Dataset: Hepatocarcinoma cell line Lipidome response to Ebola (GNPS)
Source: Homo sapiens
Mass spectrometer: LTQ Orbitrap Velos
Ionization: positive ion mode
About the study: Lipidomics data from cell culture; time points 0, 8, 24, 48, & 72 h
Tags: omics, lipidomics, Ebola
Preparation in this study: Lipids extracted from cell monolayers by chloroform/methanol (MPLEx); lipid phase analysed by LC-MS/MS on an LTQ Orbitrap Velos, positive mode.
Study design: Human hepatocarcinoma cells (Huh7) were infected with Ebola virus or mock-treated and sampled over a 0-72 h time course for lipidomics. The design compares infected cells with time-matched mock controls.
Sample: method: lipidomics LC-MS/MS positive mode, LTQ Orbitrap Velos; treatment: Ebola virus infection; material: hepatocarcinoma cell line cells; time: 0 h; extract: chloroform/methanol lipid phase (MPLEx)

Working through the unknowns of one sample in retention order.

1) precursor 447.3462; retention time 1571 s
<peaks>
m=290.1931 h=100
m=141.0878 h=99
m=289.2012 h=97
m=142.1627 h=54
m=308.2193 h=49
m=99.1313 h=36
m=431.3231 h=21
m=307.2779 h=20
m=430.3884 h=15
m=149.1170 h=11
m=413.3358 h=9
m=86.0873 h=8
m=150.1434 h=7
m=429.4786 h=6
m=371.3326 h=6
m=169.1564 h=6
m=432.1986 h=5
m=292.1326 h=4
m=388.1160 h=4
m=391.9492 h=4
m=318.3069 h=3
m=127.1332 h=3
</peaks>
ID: Tentative composition C28H47O4+. Much of the strong signal is not assigned to this ion.

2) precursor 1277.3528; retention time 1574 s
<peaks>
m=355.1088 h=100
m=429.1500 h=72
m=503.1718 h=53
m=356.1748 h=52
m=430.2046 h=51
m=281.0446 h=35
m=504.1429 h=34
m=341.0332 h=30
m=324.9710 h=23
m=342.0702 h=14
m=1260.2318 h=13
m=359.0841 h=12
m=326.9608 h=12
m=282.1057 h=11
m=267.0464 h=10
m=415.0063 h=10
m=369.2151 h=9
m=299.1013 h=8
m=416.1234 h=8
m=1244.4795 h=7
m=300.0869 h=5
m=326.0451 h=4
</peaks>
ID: Likely siloxane background ion. A better scan would help confirm this. Confidence 0.93.

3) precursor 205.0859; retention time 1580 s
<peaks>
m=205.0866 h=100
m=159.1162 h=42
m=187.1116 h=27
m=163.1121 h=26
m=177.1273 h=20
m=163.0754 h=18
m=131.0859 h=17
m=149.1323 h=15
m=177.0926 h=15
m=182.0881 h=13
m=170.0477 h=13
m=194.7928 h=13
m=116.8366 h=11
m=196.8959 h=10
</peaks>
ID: Tentative composition C12H13O3+. A better scan would help confirm this.

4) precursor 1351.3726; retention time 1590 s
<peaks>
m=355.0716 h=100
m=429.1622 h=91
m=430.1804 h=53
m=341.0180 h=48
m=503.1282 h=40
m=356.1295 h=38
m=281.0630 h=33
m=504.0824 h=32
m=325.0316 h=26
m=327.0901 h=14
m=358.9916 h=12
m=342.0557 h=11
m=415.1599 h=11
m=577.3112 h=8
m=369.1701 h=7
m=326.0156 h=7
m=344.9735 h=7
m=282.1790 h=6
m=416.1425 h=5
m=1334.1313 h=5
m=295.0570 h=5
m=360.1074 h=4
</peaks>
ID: Likely siloxane background ion. A better scan would help confirm this. Confidence 0.93.

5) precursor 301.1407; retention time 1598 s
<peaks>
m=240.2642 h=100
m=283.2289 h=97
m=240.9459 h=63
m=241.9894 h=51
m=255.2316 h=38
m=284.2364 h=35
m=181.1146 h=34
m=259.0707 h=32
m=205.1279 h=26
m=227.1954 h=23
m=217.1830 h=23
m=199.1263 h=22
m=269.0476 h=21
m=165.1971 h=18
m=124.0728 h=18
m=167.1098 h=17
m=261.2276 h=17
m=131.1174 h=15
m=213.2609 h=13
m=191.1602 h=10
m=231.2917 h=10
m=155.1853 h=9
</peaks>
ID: Ion formula C16H22NaO4+; adduct and structure open. Another ion of the same compound would help confirm this. Much of the strong signal is not assigned to this ion.

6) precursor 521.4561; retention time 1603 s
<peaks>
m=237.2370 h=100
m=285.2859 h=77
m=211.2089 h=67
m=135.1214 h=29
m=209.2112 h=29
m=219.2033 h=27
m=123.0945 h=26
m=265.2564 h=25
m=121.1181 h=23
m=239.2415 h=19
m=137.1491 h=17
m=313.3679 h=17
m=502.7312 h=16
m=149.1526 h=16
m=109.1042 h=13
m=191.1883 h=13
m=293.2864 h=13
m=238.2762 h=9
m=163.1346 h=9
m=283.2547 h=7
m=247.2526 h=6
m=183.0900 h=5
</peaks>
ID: Tentative composition C33H61O4+. Much of the strong signal is not assigned to this ion.

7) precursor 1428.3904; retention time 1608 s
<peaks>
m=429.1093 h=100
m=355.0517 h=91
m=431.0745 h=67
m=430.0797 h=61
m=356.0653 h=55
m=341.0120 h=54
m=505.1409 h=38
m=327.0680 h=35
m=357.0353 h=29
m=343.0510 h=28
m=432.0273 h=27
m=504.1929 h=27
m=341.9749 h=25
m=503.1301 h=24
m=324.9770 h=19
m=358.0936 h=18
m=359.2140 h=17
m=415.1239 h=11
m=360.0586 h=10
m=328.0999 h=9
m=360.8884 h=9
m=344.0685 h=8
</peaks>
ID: Likely siloxane background ion. A better scan would help confirm this. Confidence 0.93.

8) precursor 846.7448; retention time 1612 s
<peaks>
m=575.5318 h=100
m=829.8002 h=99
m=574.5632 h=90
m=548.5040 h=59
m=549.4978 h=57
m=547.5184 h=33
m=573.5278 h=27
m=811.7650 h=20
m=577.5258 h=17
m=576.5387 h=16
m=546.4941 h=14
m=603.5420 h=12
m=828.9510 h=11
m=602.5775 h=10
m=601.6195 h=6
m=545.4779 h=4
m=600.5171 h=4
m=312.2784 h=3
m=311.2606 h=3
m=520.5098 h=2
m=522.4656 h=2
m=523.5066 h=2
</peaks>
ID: Tentative composition C53H98NO6+. What was isolated is the M+2 isotope of that ion.

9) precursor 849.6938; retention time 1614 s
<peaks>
m=849.6953 h=100 (C53H94NaO6+ (precursor))
m=595.4713 h=17
m=573.4888 h=12 (C37H65O4+)
m=569.4555 h=10
m=547.4734 h=9 (C35H63O4+)
m=567.4401 h=3
m=596.4752 h=2
m=545.4575 h=2 (C35H61O4+)
m=621.4861 h=2 (C39H66NaO4+)
m=574.4922 h=2
m=237.2221 h=2 (C16H29O+)
m=95.0855 h=2 (C7H11+)
m=597.4852 h=2 (C37H66NaO4+)
m=575.5048 h=2 (C37H67O4+)
m=570.4581 h=2
m=121.1014 h=2 (C9H13+)
m=311.2589 h=1 (C19H35O3+)
m=623.5026 h=1
m=521.4582 h=1 (C33H61O4+)
m=135.1172 h=1 (C10H15+)
m=548.4766 h=1
m=543.4384 h=1 (C33H60NaO4+)
</peaks>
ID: Tentative composition C53H94NaO6+.

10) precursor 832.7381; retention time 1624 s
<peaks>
m=561.5848 h=100
m=547.5887 h=51
m=815.8585 h=30
m=535.5729 h=29
m=575.6132 h=25 (C40H79O+)
m=533.5765 h=20
m=573.5864 h=14
m=589.6245 h=9
m=587.5850 h=8
m=559.6420 h=6
m=563.5829 h=5
m=549.5391 h=5
m=797.8490 h=4
m=521.5623 h=4
</peaks>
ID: Ion formula C52H98NO6+; adduct and structure open. A better scan would help confirm this. Confidence 0.94.

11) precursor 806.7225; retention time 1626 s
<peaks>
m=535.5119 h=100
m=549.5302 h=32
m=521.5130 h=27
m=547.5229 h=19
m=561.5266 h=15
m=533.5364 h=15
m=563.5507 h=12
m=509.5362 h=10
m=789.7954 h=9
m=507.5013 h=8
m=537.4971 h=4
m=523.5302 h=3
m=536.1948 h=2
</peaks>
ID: Tentative composition C50H96NO6+. A better scan would help confirm this.

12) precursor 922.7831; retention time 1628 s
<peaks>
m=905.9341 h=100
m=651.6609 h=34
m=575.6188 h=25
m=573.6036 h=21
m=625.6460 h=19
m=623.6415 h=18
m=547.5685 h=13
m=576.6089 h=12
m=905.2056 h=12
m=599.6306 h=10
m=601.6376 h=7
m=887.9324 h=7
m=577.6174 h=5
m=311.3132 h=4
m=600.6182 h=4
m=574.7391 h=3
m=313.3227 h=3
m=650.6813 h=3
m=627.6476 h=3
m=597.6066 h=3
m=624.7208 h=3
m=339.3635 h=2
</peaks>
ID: Tentative composition C59H104NO6+. A better scan would help confirm this.

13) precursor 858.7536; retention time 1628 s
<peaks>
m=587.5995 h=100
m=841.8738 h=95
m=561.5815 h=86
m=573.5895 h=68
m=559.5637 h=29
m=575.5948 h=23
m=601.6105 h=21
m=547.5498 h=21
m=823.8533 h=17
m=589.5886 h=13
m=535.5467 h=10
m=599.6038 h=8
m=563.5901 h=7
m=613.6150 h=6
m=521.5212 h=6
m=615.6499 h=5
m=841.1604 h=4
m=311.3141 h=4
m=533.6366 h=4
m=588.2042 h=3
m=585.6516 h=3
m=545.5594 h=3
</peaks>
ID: Ion formula C54H100NO6+; adduct and structure open. A better scan would help confirm this.

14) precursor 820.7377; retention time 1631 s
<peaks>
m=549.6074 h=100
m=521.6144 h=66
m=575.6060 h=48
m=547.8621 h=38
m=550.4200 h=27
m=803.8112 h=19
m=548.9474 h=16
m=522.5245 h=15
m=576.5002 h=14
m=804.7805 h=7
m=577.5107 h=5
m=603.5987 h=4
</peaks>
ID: Tentative composition C51H98NO6+. A better scan would help confirm this.

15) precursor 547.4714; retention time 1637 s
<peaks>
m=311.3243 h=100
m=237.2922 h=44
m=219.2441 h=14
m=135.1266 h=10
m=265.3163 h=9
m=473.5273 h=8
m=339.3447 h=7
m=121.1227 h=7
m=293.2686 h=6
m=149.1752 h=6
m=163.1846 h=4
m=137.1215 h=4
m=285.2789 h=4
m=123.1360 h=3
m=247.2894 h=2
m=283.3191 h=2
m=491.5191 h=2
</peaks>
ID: Ion formula C35H63O4+; adduct and structure open. A better scan would help confirm this. Much of the strong signal is not assigned to this ion.

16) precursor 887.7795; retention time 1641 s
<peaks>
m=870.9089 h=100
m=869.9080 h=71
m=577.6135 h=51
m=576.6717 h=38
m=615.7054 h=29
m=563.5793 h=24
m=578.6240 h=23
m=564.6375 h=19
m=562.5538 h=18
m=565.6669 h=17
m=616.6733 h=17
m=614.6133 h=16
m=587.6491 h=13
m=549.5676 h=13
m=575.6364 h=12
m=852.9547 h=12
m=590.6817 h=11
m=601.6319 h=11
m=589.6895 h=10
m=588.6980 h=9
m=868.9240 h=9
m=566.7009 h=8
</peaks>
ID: Tentative composition C55H103N2O6+. Another ion of the same compound would help confirm this.

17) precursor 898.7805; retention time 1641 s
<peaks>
m=601.5200 h=100 (C39H69O4+)
m=602.5236 h=99
m=95.0854 h=57 (C7H11+)
m=599.5045 h=53 (C39H67O4+)
m=600.5081 h=47
m=109.1012 h=39 (C8H13+)
m=121.1013 h=39 (C9H13+)
m=627.5349 h=39 (C41H71O4+)
m=628.5396 h=37
m=135.1171 h=34 (C10H15+)
m=573.4885 h=28 (C37H65O4+)
m=574.4921 h=25
m=123.1171 h=24 (C9H15+)
m=575.5039 h=22 (C37H67O4+)
m=149.1327 h=21 (C11H17+)
m=97.1011 h=20 (C7H13+)
m=93.0698 h=19 (C7H9+)
m=576.5071 h=19
m=263.2376 h=18 (C18H31O+)
m=107.0856 h=18 (C8H11+)
m=137.1327 h=17 (C10H17+)
m=265.2529 h=17 (C18H33O+)
</peaks>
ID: Tentative composition C57H104NO6+.

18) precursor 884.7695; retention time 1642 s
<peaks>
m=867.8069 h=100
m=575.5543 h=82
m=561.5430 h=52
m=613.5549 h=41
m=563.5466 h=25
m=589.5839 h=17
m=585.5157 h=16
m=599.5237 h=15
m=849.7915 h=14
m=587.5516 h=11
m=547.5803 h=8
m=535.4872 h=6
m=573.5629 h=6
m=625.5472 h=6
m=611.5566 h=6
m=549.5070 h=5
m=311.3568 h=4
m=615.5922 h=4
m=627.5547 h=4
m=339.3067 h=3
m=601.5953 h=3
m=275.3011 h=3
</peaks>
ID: Ion formula C56H102NO6+; adduct and structure open.

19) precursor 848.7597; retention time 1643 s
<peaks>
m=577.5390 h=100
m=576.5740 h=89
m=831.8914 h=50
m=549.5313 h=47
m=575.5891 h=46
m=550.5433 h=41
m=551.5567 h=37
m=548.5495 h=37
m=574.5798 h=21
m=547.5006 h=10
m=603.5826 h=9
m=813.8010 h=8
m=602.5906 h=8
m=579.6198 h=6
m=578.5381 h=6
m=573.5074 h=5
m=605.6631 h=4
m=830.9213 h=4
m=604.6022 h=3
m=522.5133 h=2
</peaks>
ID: Tentative composition C53H100NO6+. What was isolated is the M+2 isotope of that ion.

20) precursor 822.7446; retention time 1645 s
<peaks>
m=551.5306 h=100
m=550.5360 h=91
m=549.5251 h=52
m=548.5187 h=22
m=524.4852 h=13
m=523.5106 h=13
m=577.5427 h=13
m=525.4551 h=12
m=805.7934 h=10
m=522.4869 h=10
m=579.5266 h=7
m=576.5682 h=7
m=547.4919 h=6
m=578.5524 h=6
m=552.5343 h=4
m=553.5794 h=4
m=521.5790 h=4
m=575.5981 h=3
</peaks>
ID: Tentative composition C51H98NO6+. What was isolated is the M+2 isotope of that ion.

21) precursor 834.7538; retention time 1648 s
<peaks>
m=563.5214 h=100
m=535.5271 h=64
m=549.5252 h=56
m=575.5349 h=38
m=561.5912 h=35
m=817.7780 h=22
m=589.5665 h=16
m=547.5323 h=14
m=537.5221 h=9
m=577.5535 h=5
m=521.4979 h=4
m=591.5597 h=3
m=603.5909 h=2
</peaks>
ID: Tentative composition C52H100NO6+. A better scan would help confirm this.

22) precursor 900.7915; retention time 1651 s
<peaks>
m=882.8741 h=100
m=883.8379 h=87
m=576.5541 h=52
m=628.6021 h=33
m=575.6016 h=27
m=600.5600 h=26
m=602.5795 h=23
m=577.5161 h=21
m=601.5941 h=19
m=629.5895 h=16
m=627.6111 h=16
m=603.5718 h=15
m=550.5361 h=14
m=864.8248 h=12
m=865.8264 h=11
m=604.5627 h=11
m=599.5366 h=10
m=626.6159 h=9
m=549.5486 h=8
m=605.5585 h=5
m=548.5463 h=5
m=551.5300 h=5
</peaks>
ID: Tentative composition C57H104NO6+. What was isolated is the M+2 isotope of that ion.
